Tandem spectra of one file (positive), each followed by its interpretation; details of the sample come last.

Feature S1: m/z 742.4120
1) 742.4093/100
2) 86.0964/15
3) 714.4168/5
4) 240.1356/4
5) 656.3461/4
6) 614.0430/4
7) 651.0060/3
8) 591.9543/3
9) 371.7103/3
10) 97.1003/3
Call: Mass differences fit CO to 714.4168. Fragments with one fitting formula: 97.1003 C7H13+, 86.0964 C5H12N+. Commonly read as 86.0964 (leucine or isoleucine immonium), though other structures fit. No formula scored well. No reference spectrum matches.

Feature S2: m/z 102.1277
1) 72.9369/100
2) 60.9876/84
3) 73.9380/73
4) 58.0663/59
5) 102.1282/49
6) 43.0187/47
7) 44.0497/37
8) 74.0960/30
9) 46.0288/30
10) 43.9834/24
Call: Ion formula probably C6H16N+. The call may need more than this one scan. Some main peaks are unassigned, so the spectrum may be mixed.

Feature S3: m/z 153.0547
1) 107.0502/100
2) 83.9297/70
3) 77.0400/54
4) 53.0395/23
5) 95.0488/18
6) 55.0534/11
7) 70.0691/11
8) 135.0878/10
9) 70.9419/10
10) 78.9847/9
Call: Ion formula probably C8H9O3+.

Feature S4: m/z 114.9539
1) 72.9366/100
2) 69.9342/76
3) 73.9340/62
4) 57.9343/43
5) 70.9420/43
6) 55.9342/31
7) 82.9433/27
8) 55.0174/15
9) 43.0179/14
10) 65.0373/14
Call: Likely inorganic or metal-containing ion.

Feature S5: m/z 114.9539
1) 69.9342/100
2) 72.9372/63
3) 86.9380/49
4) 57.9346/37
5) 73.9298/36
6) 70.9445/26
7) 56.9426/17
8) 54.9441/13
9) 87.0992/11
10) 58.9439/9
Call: Likely inorganic or metal-containing ion.

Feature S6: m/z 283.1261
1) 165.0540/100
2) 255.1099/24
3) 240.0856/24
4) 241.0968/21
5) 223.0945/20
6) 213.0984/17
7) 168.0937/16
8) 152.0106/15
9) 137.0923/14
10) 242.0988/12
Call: No formula scored well. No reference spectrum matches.

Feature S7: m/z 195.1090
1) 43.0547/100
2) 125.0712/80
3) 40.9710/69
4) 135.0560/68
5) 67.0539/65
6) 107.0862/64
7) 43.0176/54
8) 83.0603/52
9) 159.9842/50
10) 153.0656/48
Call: Fragments with one fitting formula: 83.0603 C4H7N2+, 67.0539 C5H7+, 43.0547 C3H7+, 43.0176 C2H3O+. No formula scored well. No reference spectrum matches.

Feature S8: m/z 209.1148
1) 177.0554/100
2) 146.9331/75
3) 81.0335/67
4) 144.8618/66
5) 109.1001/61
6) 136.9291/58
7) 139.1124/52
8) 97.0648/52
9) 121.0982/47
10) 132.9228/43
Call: Fragments with one fitting formula: 97.0648 C6H9O+. No formula scored well. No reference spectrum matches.

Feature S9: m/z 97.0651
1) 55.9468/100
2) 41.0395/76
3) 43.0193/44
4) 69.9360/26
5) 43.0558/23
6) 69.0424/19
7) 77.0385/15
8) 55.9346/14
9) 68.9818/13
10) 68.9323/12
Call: Ion formula probably C6H9O+. The call may need more than this one scan. Some main peaks are unassigned, so the spectrum may be mixed.

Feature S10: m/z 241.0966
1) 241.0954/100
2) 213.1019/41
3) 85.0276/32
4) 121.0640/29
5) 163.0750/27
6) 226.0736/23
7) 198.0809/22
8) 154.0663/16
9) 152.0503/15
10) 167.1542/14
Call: Ion C14H13N2O2+, likely [M+H]+ of C14H12N2O2; structure open.

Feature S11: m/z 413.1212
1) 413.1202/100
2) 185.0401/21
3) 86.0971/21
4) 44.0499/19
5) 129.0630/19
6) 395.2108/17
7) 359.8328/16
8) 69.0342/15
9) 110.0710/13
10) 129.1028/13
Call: Fragments with one fitting formula: 129.1028 C6H13N2O+, 110.0710 C5H8N3+, 86.0971 C5H12N+, 69.0342 C4H5O+, 44.0499 C2H6N+. Commonly read as 110.0710 (histidine immonium), 86.0971 (leucine or isoleucine immonium), though other structures fit. No formula scored well. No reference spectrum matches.

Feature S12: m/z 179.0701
1) 67.0543/100 C5H7+
2) 119.0487/91 C8H7O+ (C2H4O2 lost)
3) 105.0680/87
4) 43.0179/85 C2H3O+
5) 55.0175/61 C3H3O+
6) 79.0528/35
7) 81.0690/33 C6H9+ (C4H2O3 lost)
8) 133.0657/32
9) 95.0846/32 C7H11+ (C3O3 lost)
10) 179.0682/30 C10H11O3+ precursor
Call: Ion C10H11O3+, likely [M+H]+ of C10H10O3; structure open.
Candidates for C10H10O3 [M+H]+, with the chance of each: 9% Coniferyl aldehyde, COc1cc(C=CC=O)ccc1O; 6% 5-acetyl-6,7-dihydro-5H-1-benzofuran-4-one, CC(=O)C1CCc2occc2C1=O; 85% other

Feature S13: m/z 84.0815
1) 56.0497/100 C3H6N+ (C2H4 lost)
2) 51.9400/46
3) 55.9352/28
4) 42.0335/27 C2H4N+ (C3H6 lost)
5) 54.9380/25
6) 82.0641/22
7) 84.0793/22
8) 41.0389/19 C3H5+ (C2H5N lost)
9) 55.0550/15 C4H7+ (CH3N lost)
10) 42.0420/14
Call: Ion C5H10N+, likely [M+H]+ of C5H9N; structure open.
Candidates for C5H9N [M+H]+, with the chance of each: 21% Pentanenitrile, CCCCC#N; 8% 1,2,3,6-Tetrahydropyridine, C1=CCNCC1; 3% Tetrahydropyridine, C1=CNCCC1; 68% other

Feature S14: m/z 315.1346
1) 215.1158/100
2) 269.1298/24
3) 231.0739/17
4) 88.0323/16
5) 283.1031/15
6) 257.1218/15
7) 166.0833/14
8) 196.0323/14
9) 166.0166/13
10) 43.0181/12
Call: Mass differences fit CH2O2 to 269.1298. Fragments with one fitting formula: 43.0181 C2H3O+. No formula scored well. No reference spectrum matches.

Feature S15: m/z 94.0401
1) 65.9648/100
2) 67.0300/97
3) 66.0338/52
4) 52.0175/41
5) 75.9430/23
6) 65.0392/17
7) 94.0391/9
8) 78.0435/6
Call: Ion formula probably C4H4N3+.

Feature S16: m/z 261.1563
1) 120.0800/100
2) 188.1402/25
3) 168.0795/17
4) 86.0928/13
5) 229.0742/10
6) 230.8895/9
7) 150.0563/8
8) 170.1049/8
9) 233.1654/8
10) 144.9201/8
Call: Fragments with one fitting formula: 120.0800 C8H10N+. Commonly read as 120.0800 (phenylalanine immonium), though other structures fit. No formula scored well. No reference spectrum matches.

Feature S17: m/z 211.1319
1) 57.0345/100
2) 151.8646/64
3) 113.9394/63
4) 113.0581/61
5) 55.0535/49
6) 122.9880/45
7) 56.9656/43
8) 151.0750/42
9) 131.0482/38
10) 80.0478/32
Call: Ion formula probably C12H19O3+. Some main peaks are unassigned, so the spectrum may be mixed.

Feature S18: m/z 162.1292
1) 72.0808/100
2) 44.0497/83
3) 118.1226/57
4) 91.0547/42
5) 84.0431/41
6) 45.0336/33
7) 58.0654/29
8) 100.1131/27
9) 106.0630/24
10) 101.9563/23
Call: Fragments with one fitting formula: 91.0547 C7H7+, 72.0808 C4H10N+, 58.0654 C3H8N+, 44.0497 C2H6N+. Commonly read as 91.0547 (benzyl or tropylium), though other structures fit. No formula scored well. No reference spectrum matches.

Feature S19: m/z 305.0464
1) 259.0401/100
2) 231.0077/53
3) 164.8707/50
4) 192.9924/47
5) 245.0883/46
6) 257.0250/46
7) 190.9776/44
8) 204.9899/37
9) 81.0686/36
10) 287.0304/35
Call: No formula scored well. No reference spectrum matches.

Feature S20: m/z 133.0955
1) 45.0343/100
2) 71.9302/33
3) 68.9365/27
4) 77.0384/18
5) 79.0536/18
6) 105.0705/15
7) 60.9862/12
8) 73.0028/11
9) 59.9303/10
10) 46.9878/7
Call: No formula scored well. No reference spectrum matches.

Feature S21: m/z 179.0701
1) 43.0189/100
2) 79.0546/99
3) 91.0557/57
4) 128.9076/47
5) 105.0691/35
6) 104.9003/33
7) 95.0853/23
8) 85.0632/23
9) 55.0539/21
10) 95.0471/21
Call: Ion formula probably C10H11O3+. Some main peaks are unassigned, so the spectrum may be mixed.

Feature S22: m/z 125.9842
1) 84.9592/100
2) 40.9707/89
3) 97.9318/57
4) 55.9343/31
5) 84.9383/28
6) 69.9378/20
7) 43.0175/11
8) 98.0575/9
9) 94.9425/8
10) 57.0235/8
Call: Likely inorganic or metal-containing ion.

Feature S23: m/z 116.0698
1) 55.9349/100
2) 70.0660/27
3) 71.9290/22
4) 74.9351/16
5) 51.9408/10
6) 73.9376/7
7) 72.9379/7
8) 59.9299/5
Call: Composition C5H10NO2+; not identified further. Some main peaks are unassigned, so the spectrum may be mixed.

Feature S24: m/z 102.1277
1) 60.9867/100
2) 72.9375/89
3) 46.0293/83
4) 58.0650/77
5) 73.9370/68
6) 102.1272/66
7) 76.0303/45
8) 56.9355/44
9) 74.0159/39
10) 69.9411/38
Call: Ion formula probably C6H16N+. Some main peaks are unassigned, so the spectrum may be mixed.

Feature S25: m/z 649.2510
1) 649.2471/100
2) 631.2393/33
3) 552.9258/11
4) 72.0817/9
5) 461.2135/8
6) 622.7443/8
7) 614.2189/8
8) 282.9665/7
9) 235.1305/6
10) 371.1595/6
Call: Mass differences fit H2O to 631.2393. No formula scored well. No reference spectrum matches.

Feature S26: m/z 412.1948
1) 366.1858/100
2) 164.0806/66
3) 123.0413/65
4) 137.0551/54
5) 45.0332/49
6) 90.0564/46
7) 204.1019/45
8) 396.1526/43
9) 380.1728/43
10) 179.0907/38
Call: Fragments with one fitting formula: 45.0332 C2H5O+. No formula scored well. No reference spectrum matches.

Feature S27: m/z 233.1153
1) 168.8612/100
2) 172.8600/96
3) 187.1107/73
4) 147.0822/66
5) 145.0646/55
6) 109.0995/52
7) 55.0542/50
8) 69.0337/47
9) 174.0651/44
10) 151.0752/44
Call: Mass differences fit CH2O2 to 187.1107. Fragments with one fitting formula: 69.0337 C4H5O+, 55.0542 C4H7+. No formula scored well. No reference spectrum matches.

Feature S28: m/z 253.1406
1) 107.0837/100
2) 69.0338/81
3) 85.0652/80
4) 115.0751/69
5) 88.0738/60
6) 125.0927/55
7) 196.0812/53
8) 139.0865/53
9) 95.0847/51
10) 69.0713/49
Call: Mass differences fit C6H10O4 to 107.0837. Fragments with one fitting formula: 95.0847 C7H11+, 85.0652 C5H9O+, 69.0338 C4H5O+. No formula scored well. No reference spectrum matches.

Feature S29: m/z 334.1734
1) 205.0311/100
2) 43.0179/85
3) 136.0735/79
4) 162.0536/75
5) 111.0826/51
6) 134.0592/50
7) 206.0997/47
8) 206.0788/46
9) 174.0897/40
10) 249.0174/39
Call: Fragments with one fitting formula: 43.0179 C2H3O+. No formula scored well. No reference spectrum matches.

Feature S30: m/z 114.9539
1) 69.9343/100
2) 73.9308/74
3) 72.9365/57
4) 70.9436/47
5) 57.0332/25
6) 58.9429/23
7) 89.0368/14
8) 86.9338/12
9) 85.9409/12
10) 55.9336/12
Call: Likely inorganic or metal-containing ion.

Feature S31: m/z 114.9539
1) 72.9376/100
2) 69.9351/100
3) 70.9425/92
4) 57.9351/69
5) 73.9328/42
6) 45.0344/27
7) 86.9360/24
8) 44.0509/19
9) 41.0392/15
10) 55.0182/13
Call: Likely inorganic or metal-containing ion.

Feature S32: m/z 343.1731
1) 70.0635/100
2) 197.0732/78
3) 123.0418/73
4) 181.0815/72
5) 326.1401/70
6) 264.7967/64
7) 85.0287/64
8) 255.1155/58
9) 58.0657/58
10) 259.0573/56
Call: Fragments with one fitting formula: 85.0287 C4H5O2+, 58.0657 C3H8N+. No formula scored well. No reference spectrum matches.

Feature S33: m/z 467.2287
1) 431.2057/100 C25H27N4O3+ (2 H2O lost)
2) 432.2068/33
3) 449.2161/16 C25H29N4O4+ (H2O lost)
4) 159.1151/13
5) 387.2089/12
6) 86.0958/12 C5H12N+
7) 129.1018/11 C6H13N2O+
8) 73.0269/8
9) 351.1040/7
10) 185.0938/7
Call: Ion formula probably C25H31N4O5+.

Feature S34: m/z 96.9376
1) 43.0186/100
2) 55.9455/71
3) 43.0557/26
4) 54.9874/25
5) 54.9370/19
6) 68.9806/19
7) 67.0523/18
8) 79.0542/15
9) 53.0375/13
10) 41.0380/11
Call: No formula scored well. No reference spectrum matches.

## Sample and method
Organism or sample type: Homo sapiens
Instrument: 6545 Q-TOF LC/MS
Project: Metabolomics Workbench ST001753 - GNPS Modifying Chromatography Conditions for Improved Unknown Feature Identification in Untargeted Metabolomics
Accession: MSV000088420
